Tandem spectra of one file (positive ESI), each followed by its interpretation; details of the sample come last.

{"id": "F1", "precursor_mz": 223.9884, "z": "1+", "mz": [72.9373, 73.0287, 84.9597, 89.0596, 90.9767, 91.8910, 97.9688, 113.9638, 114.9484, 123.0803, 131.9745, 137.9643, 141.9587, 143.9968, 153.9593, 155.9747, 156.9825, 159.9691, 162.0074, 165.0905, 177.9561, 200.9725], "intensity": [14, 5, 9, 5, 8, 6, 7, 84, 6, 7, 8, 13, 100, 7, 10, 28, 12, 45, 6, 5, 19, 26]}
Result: Likely inorganic or metal-containing ion. Retention 175 s.

{"id": "F2", "precursor_mz": 340.1542, "z": "1+", "mz": [58.0656, 88.9227, 90.9766, 91.8912, 103.9951, 158.9649, 179.0856, 193.0657, 198.0909, 204.9570, 221.2612, 283.7048, 322.1435, 323.1470, 336.0338, 340.1543], "intensity": [100, 6, 55, 6, 6, 7, 27, 7, 7, 13, 8, 7, 86, 21, 9, 26], "assignment": ["C3H8N+", "", "", "", "", "", "C14H11+ (C6H11NO4 lost)", "C14H9O+ (C6H13NO3 lost)", "C13H12NO+ (C7H10O3 lost)", "", "", "", "C20H20NO3+ (H2O lost)", "", "", "C20H22NO4+ precursor"]}
Result: Ion formula probably C20H22NO4+. Retention 175 s.

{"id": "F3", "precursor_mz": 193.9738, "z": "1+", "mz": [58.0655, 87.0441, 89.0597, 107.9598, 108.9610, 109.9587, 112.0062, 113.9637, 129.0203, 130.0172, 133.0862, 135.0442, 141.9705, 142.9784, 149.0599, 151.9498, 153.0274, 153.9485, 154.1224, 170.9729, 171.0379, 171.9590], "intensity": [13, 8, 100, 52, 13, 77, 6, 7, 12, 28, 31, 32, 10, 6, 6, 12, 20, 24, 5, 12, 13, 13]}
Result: Unassigned. Retention 175 s.

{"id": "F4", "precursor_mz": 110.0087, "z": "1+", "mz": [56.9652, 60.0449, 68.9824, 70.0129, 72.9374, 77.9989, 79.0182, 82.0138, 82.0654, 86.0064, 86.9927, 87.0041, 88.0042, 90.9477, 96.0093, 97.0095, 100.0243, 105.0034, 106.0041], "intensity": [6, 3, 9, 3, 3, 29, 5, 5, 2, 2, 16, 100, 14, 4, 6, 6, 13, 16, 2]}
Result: Reads as magnesium adduct ion (MgC3H4NO2+). Retention 175 s.

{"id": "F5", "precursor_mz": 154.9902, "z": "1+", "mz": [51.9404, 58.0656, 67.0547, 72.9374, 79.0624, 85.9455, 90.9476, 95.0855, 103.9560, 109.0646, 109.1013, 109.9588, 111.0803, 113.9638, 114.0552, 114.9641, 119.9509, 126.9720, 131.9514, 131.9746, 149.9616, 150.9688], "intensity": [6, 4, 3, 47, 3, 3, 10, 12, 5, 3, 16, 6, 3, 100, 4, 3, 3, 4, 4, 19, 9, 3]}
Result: Likely inorganic or metal-containing ion. Retention 177 s.

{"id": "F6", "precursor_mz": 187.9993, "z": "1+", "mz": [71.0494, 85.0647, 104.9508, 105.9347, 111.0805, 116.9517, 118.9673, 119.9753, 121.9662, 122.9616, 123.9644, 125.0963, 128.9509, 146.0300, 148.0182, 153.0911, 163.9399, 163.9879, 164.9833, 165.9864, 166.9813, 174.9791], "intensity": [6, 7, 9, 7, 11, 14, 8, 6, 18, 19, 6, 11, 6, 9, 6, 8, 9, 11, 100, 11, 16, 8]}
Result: Likely inorganic or metal-containing ion. Retention 178 s.

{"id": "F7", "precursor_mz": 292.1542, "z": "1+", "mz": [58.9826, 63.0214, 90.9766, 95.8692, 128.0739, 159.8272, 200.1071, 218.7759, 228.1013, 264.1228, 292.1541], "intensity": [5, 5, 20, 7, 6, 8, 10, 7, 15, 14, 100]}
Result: Ion formula probably C16H22NO4+. A better scan would help confirm this. Retention 178 s.

{"id": "F8", "precursor_mz": 338.1591, "z": "1+", "mz": [58.0656, 85.0328, 120.1388, 160.1241, 176.1071, 193.8822, 194.0816, 204.1023, 210.8358, 218.1175, 222.1124, 228.1017, 232.0962, 236.1155, 256.0959, 274.1073, 286.2371, 292.1180, 293.1208, 320.1489, 322.1442, 338.1595], "intensity": [36, 4, 3, 3, 14, 4, 4, 7, 4, 5, 24, 5, 5, 3, 4, 9, 4, 69, 12, 12, 5, 100], "assignment": ["C3H8N+", "", "", "", "C11H14NO+ (C6H10O5 lost)", "", "C10H12NO3+ (C7H12O3 lost)", "C12H14NO2+ (C5H10O4 lost)", "", "C13H16NO2+ (C4H8O4 lost)", "C12H16NO3+ (C5H8O3 lost)", "C14H14NO2+ (C3H10O4 lost)", "C13H14NO3+ (C4H10O3 lost)", "", "", "C15H16NO4+ (C2H8O2 lost)", "", "C15H18NO5+ (C2H6O lost)", "", "C17H22NO5+ (H2O lost)", "", "C17H24NO6+ precursor"]}
Result: Ion formula probably C17H24NO6+. A better scan would help confirm this. Retention 179 s.

{"id": "F9", "precursor_mz": 380.1702, "z": "1+", "mz": [90.9767, 91.8919, 154.8582, 191.0942, 206.1177, 207.1209, 302.7313, 320.1504], "intensity": [4, 2, 2, 12, 100, 13, 2, 4], "assignment": ["", "", "", "C11H13NO2+•", "C12H16NO2+ (C7H10O5 lost)", "", "", ""]}
Result: Ion C19H26NO7+, likely [M+H]+ of C19H25NO7; structure open. Retention 179 s.

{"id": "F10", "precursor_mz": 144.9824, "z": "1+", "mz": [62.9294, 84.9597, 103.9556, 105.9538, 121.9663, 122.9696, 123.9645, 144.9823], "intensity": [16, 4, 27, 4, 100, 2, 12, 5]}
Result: Likely inorganic or metal-containing ion. Retention 180 s.

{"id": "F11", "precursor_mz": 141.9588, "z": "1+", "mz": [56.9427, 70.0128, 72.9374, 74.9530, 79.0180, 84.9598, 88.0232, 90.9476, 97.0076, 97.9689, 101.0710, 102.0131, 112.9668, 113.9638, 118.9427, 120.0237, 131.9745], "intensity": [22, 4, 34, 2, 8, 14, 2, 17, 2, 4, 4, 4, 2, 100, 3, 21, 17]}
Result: Likely inorganic or metal-containing ion. Retention 182 s.

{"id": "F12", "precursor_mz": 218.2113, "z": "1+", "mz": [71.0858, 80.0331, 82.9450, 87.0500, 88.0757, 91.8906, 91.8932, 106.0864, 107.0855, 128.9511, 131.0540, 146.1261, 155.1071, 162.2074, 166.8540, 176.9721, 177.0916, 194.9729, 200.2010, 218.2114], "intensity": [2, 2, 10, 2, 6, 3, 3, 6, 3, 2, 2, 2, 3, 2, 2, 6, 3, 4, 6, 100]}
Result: Ion formula probably C12H28NO2+. Retention 184 s.

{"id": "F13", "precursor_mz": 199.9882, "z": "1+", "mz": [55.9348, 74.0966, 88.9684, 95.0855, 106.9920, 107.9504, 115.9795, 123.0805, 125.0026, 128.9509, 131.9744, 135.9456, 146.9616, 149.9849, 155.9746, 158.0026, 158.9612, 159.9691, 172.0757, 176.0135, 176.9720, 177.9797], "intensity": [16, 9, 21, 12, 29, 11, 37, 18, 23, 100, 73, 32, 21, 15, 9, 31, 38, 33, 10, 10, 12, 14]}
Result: Likely inorganic or metal-containing ion. Retention 184 s.

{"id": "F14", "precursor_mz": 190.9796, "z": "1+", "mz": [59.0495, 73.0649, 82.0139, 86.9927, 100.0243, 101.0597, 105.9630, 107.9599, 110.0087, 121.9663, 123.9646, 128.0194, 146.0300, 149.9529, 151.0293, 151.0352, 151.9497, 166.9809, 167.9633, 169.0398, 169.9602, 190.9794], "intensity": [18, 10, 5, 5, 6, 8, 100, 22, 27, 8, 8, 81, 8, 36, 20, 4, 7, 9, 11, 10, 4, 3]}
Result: Unknown. Retention 188 s.

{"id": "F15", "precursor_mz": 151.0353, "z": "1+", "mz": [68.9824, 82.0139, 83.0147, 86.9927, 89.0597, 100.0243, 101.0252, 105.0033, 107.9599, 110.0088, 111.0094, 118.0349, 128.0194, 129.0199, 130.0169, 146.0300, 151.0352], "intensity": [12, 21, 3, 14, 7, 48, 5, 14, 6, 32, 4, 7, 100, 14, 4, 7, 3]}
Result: Reads as magnesium adduct ion (MgC5H7N2O2+). Retention 191 s.

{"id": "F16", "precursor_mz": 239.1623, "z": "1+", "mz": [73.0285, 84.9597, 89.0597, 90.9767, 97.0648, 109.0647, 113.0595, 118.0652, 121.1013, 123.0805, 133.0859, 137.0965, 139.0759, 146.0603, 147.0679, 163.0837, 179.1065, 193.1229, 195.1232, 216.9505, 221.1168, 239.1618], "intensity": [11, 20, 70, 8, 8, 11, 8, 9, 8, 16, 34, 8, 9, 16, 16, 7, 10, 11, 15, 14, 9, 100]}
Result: Unknown. Retention 192 s.

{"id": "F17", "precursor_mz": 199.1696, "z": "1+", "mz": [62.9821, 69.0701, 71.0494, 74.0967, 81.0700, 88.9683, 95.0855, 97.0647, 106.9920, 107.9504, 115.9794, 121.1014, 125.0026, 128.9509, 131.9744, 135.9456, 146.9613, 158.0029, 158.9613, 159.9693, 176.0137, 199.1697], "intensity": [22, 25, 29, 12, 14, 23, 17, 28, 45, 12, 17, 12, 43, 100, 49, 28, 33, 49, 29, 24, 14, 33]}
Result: Ion C12H23O2+, likely [M+H]+ of C12H22O2; structure open. Much of the strong signal is not assigned to this ion. Retention 192 s.

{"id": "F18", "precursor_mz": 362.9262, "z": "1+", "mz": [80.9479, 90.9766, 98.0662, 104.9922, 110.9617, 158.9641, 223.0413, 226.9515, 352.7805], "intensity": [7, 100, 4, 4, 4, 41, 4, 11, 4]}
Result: Reads as salt cluster ion (C5H5O10Na6+). Retention 193 s.

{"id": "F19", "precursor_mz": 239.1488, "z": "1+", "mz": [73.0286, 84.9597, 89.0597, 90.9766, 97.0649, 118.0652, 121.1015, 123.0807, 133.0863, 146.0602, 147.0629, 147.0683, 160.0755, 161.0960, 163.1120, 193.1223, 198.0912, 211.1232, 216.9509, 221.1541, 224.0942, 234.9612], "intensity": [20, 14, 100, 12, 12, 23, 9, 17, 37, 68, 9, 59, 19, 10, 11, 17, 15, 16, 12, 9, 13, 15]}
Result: Ion formula probably C10H23O6+. Retention 194 s.

{"id": "F20", "precursor_mz": 239.1172, "z": "1+", "mz": [73.0286, 80.0496, 84.9597, 89.0597, 91.8919, 97.0648, 113.0597, 118.0653, 121.1015, 123.0805, 133.0859, 146.0601, 147.0682, 181.0846, 193.1225, 195.1232, 198.0917, 211.1228, 216.9502, 224.0939, 234.9614, 239.1175], "intensity": [10, 4, 7, 47, 4, 6, 5, 9, 4, 11, 17, 29, 30, 4, 5, 6, 7, 15, 6, 7, 4, 100], "assignment": ["", "C5H6N+ (C10H9NO lost)", "", "", "", "C6H9O+ (C9H6N2 lost)", "", "C8H8N+ (C7H7NO lost)", "", "C8H11O+ (C7H4N2 lost)", "", "C9H8NO+ (C6H7N lost)", "C9H9NO+•", "", "", "", "C13H12NO+ (C2H3N lost)", "C14H15N2+ (CO lost)", "", "C14H12N2O+•", "", "C15H15N2O+ precursor"]}
Result: Ion C15H15N2O+, likely [M+H]+ of C15H14N2O; structure open. A better scan would help confirm this. Retention 194 s.
Chance of each structure for C15H14N2O [M+H]+: 1-methyl-3-(pyridin-4-ylmethyl)-3H-indol-2-one, CN1C(=O)C(Cc2ccncc2)c2ccccc21 9%; 1-methyl-3-(pyridin-3-ylmethyl)-3H-indol-2-one, CN1C(=O)C(Cc2cccnc2)c2ccccc21 3%; something else 88%

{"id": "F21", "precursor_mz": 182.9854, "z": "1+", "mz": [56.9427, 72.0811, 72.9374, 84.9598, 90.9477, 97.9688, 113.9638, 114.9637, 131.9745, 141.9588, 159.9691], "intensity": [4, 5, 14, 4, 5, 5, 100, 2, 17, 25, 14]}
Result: Likely inorganic or metal-containing ion. Retention 195 s.

{"id": "F22", "precursor_mz": 216.1594, "z": "1+", "mz": [69.0701, 80.9480, 81.0700, 90.9766, 93.0700, 95.0856, 97.0648, 107.0856, 111.0440, 135.1171, 141.0913, 152.1436, 153.1271, 155.0703, 163.1121, 176.9722, 180.1386, 181.1227, 192.9775, 198.1491, 199.1339, 199.1530], "intensity": [8, 100, 13, 21, 9, 13, 9, 9, 10, 32, 8, 9, 13, 14, 12, 16, 12, 20, 17, 75, 9, 13], "assignment": ["C5H9+ (C6H13NO3 lost)", "", "C6H9+ (C5H13NO3 lost)", "", "C7H9+ (C4H13NO3 lost)", "C7H11+ (C4H11NO3 lost)", "C6H9O+ (C5H13NO2 lost)", "C8H11+ (C3H11NO3 lost)", "C6H7O2+ (C5H15NO lost)", "C10H15+ (CH7NO3 lost)", "C8H13O2+ (C3H9NO lost)", "C10H18N+ (CH2O2 + H2O lost)", "C10H17O+ (CH5NO2 lost)", "", "C11H15O+ (2 H2O + NH3 lost)", "", "C11H18NO+ (2 H2O lost)", "C11H17O2+ (H2O + NH3 lost)", "", "C11H20NO2+ (H2O lost)", "C11H19O3+ (NH3 lost)", ""]}
Result: Composition C11H22NO3+; not identified further. Retention 195 s.

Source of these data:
MS platform: Q Exactive
Preparation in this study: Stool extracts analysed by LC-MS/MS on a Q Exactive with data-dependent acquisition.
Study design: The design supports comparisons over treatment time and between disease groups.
Run type: pooled QC
Study: Untargeted Metabolomics Samples UCSD
Accession: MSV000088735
